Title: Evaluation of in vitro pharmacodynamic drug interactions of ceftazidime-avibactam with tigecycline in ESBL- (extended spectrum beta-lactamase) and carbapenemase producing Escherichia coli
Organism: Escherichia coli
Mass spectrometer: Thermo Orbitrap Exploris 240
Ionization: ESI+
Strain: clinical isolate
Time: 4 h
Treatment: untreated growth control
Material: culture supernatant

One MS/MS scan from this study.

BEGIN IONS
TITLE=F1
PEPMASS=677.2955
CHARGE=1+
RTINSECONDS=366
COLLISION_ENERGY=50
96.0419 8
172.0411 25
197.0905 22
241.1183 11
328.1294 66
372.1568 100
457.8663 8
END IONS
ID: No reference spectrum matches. Formula: undetermined.
